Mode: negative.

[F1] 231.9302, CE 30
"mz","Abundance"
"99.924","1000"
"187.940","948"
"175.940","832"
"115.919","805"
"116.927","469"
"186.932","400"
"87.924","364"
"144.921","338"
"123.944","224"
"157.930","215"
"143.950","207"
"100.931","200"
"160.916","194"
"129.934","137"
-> Likely inorganic or metal-containing ion. Estimated probability 0.80. It comes off at 207 s.

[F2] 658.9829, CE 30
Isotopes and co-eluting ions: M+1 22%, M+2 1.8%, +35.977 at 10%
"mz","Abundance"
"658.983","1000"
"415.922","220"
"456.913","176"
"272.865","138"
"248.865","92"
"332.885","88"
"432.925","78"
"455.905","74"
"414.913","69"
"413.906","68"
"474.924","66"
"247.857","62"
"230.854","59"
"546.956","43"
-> Likely inorganic or metal-containing ion. Estimated probability 0.80. It comes off at 205 s.

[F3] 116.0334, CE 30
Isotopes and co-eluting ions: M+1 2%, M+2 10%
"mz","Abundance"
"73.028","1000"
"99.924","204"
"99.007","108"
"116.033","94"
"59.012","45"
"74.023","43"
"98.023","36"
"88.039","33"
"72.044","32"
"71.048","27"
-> Mass differences fit NH3 to 99.007, HNCO to 73.028. No confident formula. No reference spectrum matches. It comes off at 202 s.

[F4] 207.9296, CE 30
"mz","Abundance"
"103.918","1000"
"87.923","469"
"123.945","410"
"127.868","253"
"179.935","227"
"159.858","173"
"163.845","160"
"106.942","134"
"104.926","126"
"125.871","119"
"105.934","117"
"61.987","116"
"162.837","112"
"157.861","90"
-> Likely inorganic or metal-containing ion. Estimated probability 0.80. It comes off at 208 s.

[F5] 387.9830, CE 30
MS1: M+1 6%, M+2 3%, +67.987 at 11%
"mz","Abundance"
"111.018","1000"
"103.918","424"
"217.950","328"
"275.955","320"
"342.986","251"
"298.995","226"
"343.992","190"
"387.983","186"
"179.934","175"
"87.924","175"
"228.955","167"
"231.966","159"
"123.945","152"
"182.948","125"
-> Likely inorganic or metal-containing ion. Estimated probability 0.80. It comes off at 207 s.

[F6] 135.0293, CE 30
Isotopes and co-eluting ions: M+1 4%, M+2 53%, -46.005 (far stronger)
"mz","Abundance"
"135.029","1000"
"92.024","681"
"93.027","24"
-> Best ion formula, uncertain: C4H7O5-. This ion alone may not settle the call. It comes off at 204 s.

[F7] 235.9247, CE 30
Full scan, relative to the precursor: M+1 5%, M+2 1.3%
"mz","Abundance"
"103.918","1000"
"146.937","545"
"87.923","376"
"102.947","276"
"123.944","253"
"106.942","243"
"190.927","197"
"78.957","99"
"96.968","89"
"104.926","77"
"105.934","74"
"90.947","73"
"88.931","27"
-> Likely inorganic or metal-containing ion. Estimated probability 0.80. It comes off at 207 s.

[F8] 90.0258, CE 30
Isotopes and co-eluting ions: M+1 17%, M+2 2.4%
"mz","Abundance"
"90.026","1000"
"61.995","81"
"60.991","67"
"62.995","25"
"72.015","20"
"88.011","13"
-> Mass differences fit H2O to 72.015, C2H4 to 61.995. No confident formula. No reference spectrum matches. It comes off at 205 s.

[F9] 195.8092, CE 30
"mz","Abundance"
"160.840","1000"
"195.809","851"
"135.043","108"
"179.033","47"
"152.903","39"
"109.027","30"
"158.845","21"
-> Likely inorganic or metal-containing ion. Estimated probability 0.80. It comes off at 201 s.

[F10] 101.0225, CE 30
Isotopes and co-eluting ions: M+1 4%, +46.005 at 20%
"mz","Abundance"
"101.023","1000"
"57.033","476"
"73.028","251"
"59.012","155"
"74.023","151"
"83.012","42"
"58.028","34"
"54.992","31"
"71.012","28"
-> Mass differences fit CO to 73.028, C2H2O to 59.012, CO2 to 57.033. No confident formula. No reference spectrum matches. It comes off at 209 s.

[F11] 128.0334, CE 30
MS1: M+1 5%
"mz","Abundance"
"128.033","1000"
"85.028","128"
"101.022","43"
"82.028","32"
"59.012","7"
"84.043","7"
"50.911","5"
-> Mass differences fit HCN to 101.022, HNCO to 85.028, CH2O2 to 82.028. No confident formula. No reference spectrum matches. It comes off at 206 s.

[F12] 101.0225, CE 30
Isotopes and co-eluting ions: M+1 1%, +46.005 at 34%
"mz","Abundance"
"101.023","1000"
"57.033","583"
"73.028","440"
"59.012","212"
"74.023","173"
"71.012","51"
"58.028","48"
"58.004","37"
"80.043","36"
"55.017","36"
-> Mass differences fit CO to 73.028, C2H2O to 59.012, CO2 to 57.033. No confident formula. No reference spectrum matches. It comes off at 203 s.

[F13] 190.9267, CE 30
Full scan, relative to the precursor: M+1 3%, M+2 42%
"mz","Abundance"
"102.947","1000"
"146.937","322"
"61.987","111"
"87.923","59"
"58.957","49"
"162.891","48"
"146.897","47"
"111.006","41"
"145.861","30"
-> Likely inorganic or metal-containing ion. Estimated probability 0.80. It comes off at 205 s.

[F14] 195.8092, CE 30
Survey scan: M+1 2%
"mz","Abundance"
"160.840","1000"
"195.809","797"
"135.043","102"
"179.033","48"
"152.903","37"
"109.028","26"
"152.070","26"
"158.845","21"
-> Likely inorganic or metal-containing ion. A better scan would help confirm this. Estimated probability 0.78. It comes off at 207 s.

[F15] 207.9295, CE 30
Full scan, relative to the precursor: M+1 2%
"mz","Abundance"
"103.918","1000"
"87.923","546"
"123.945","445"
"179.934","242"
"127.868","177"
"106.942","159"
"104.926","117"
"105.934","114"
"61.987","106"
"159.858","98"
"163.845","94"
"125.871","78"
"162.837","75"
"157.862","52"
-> Likely inorganic or metal-containing ion. Estimated probability 0.80. It comes off at 202 s.

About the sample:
Species: Homo sapiens
This injection: treatment: nicotinamide 10 mM for 6 h, then pyruvate deprivation; strain: RKO; material: colorectal cancer cells; time: 72 h pyruvate deprivation; genotype: wild type (negative control shRNA); method: negative mode, HSS T3 reversed phase
Study: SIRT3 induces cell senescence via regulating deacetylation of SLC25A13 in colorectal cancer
